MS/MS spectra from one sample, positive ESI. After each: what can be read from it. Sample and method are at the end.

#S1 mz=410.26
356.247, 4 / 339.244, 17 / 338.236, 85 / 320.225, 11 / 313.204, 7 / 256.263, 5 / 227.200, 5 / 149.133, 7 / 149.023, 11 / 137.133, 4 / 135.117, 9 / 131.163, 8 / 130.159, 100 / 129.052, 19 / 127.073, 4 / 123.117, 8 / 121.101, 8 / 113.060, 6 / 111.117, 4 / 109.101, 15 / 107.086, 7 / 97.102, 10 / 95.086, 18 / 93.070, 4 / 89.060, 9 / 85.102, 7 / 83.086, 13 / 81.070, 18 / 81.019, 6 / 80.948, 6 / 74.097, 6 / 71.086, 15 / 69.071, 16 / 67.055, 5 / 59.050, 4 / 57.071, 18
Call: By mass alone: 149.133 C11H17+, 135.117 C10H15+, 130.159 C8H20N+, 123.117 C9H15+, 121.101 C9H13+, 113.060 C6H9O2+, 109.101 C8H13+, 107.086 C8H11+, 97.102 C7H13+, 95.086 C7H11+, 89.060 C4H9O2+, 85.102 C6H13+, 83.086 C6H11+, 81.070 C6H9+, 74.097 C4H12N+, 71.086 C5H11+, 69.071 C5H9+, 67.055 C5H7+, 57.071 C4H9+. RT = 2140 s

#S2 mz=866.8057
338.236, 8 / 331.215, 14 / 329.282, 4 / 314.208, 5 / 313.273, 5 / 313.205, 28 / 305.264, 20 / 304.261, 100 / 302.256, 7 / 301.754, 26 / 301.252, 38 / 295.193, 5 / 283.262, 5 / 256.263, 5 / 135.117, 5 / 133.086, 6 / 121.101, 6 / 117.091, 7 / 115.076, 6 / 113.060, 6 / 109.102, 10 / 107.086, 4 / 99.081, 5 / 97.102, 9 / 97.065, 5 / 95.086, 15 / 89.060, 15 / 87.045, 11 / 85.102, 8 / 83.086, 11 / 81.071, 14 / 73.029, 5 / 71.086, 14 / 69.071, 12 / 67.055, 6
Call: By mass alone: 133.086 C6H13O3+, 121.101 C9H13+, 117.091 C6H13O2+, 115.076 C6H11O2+, 113.060 C6H9O2+, 109.102 C8H13+, 99.081 C6H11O+, 97.102 C7H13+, 95.086 C7H11+, 89.060 C4H9O2+, 87.045 C4H7O2+, 85.102 C6H13+, 83.086 C6H11+, 81.071 C6H9+, 71.086 C5H11+, 69.071 C5H9+, 67.055 C5H7+. RT = 2142 s

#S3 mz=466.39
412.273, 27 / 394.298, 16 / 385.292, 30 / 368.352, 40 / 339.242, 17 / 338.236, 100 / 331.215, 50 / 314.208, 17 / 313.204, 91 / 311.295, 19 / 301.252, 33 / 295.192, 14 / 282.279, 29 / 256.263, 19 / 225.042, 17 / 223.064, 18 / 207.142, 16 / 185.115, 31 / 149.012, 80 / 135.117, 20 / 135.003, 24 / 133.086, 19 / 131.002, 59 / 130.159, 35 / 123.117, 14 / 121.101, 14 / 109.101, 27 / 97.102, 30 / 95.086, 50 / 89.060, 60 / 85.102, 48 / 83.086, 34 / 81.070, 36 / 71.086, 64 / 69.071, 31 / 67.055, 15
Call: By mass alone: 130.159 C8H20N+, 123.117 C9H15+, 121.101 C9H13+, 109.101 C8H13+, 97.102 C7H13+, 95.086 C7H11+, 89.060 C4H9O2+, 85.102 C6H13+, 83.086 C6H11+, 81.070 C6H9+, 71.086 C5H11+, 69.071 C5H9+, 67.055 C5H7+. Possible markers: 89.060 (polyethylene glycol unit). RT = 2144 s

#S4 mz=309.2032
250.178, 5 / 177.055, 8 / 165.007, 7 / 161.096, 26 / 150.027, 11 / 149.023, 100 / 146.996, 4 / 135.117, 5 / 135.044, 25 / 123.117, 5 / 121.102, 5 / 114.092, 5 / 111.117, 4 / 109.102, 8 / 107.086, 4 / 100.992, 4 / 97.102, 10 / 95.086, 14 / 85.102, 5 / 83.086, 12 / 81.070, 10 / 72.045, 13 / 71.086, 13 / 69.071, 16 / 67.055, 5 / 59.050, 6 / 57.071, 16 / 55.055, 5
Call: By mass alone: 109.102 C8H13+, 97.102 C7H13+, 95.086 C7H11+, 83.086 C6H11+, 81.070 C6H9+, 72.045 C3H6NO+, 71.086 C5H11+, 69.071 C5H9+, 59.050 C3H7O+, 57.071 C4H9+, 55.055 C4H7+. RT = 2146 s

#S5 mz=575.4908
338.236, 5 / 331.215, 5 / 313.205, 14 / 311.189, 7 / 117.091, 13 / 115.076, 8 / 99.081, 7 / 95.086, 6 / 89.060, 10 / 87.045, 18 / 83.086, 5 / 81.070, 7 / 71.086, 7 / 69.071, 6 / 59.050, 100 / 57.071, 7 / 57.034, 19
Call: By mass alone: 117.091 C6H13O2+, 115.076 C6H11O2+, 99.081 C6H11O+, 95.086 C7H11+, 89.060 C4H9O2+, 87.045 C4H7O2+, 81.070 C6H9+, 71.086 C5H11+, 69.071 C5H9+, 59.050 C3H7O+, 57.071 C4H9+, 57.034 C3H5O+. RT = 2147 s

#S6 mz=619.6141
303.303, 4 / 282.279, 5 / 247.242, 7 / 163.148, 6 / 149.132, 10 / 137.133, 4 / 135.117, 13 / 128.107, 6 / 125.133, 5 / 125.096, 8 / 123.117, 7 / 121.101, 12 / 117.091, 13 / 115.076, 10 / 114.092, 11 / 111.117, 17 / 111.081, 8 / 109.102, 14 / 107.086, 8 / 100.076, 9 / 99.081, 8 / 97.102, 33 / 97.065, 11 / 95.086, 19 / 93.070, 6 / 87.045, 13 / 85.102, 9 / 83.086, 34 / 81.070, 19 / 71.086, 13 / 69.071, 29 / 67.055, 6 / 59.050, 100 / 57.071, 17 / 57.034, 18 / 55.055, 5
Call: By mass alone: 163.148 C12H19+, 135.117 C10H15+, 128.107 C7H14NO+, 125.133 C9H17+, 125.096 C8H13O+, 123.117 C9H15+, 121.101 C9H13+, 117.091 C6H13O2+, 115.076 C6H11O2+, 114.092 C6H12NO+, 111.117 C8H15+, 111.081 C7H11O+, 109.102 C8H13+, 107.086 C8H11+, 100.076 C5H10NO+, 99.081 C6H11O+, 97.102 C7H13+, 97.065 C6H9O+, 95.086 C7H11+, 93.070 C7H9+, 87.045 C4H7O2+, 85.102 C6H13+, 83.086 C6H11+, 81.070 C6H9+, 71.086 C5H11+, 69.071 C5H9+, 67.055 C5H7+, 59.050 C3H7O+, 57.071 C4H9+, 55.055 C4H7+. RT = 2147 s

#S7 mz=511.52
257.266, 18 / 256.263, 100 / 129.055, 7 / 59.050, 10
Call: Possibly a dimer of the ion at 256.263. By mass alone: 129.055 C6H9O3+, 59.050 C3H7O+. RT = 2148 s

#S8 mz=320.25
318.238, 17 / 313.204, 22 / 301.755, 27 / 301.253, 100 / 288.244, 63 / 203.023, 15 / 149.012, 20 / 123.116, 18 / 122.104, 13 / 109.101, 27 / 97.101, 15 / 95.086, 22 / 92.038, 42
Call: By mass alone: 109.101 C8H13+, 97.101 C7H13+, 95.086 C7H11+. RT = 2148 s

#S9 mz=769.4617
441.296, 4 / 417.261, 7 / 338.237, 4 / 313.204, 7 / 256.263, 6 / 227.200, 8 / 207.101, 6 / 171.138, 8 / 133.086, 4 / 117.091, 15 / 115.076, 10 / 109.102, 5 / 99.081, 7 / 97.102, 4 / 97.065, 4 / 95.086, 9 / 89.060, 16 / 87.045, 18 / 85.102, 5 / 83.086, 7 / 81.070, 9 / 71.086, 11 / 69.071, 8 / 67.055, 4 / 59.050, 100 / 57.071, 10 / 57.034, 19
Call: By mass alone: 117.091 C6H13O2+, 115.076 C6H11O2+, 109.102 C8H13+, 99.081 C6H11O+, 95.086 C7H11+, 89.060 C4H9O2+, 87.045 C4H7O2+, 85.102 C6H13+, 83.086 C6H11+, 81.070 C6H9+, 71.086 C5H11+, 69.071 C5H9+, 59.050 C3H7O+, 57.071 C4H9+, 57.034 C3H5O+. Possible markers: 89.060 (polyethylene glycol unit). RT = 2148 s

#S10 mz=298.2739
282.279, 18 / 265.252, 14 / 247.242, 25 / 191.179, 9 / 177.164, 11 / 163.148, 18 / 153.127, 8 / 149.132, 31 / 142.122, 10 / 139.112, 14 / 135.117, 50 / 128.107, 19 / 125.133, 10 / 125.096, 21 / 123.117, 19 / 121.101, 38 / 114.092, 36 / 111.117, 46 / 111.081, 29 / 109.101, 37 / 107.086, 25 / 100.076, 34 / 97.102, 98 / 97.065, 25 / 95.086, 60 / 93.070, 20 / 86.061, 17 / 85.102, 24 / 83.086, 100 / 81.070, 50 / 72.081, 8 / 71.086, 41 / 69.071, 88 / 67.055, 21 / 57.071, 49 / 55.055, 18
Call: By mass alone: 125.133 C9H17+, 123.117 C9H15+, 114.092 C6H12NO+, 111.117 C8H15+, 111.081 C7H11O+, 109.101 C8H13+, 100.076 C5H10NO+, 97.102 C7H13+, 97.065 C6H9O+, 95.086 C7H11+, 93.070 C7H9+, 86.061 C4H8NO+, 85.102 C6H13+, 83.086 C6H11+, 81.070 C6H9+, 72.081 C4H10N+, 71.086 C5H11+, 69.071 C5H9+, 67.055 C5H7+, 57.071 C4H9+, 55.055 C4H7+. RT = 2148 s

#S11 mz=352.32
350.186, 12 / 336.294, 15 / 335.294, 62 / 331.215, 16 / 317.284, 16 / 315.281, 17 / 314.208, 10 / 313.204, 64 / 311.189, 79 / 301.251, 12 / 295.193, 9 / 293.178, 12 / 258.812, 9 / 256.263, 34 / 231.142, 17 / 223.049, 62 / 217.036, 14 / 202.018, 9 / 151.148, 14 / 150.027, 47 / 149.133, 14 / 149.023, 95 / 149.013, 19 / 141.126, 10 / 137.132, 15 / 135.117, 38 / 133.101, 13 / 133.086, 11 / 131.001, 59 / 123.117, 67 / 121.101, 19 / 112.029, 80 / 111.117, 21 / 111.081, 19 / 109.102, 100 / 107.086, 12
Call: By mass alone: 151.148 C11H19+, 149.133 C11H17+, 121.101 C9H13+, 111.117 C8H15+, 111.081 C7H11O+, 109.102 C8H13+, 107.086 C8H11+. RT = 2149 s

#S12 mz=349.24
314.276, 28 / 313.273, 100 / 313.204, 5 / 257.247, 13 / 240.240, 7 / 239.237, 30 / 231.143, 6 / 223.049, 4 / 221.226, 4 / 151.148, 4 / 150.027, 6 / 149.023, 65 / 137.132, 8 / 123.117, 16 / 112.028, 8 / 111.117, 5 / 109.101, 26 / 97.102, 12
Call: By mass alone: 123.117 C9H15+, 111.117 C8H15+, 109.101 C8H13+, 97.102 C7H13+. RT = 2149 s

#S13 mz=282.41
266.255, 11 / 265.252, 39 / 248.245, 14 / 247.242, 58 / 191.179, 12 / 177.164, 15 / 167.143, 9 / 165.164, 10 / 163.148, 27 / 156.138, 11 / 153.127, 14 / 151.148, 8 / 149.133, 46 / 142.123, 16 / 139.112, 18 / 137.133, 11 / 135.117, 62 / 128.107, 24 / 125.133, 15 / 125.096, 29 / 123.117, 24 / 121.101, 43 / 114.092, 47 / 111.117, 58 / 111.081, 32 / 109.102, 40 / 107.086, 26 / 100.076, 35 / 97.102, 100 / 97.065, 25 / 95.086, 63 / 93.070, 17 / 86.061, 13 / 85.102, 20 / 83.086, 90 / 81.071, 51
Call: By mass alone: 81.071 C6H9+. RT = 2150 s

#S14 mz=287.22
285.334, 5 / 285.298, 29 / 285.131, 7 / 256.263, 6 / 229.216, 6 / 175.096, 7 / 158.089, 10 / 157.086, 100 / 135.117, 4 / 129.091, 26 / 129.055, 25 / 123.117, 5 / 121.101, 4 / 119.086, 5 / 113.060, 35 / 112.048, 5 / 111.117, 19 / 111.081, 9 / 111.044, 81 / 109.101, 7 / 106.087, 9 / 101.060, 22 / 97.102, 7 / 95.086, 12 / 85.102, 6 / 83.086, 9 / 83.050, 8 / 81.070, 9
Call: By mass alone: 123.117 C9H15+, 113.060 C6H9O2+, 111.117 C8H15+, 111.081 C7H11O+, 109.101 C8H13+, 85.102 C6H13+, 83.086 C6H11+, 83.050 C5H7O+, 81.070 C6H9+. RT = 2150 s

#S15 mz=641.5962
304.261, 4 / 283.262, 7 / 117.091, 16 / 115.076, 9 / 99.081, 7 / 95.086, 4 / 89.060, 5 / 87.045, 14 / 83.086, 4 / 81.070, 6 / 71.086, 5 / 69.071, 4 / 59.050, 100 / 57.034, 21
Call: By mass alone: 117.091 C6H13O2+, 115.076 C6H11O2+, 99.081 C6H11O+, 89.060 C4H9O2+, 87.045 C4H7O2+, 81.070 C6H9+, 59.050 C3H7O+, 57.034 C3H5O+. RT = 2151 s

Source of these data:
Sample origin: Theonella swinhoei
Instrument: Q Exactive
Preparation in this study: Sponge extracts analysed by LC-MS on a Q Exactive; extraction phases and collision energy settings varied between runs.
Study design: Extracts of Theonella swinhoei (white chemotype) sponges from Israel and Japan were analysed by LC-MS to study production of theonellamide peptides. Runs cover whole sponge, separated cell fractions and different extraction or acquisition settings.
Data set: Theonella swinhoei (white chemotype)
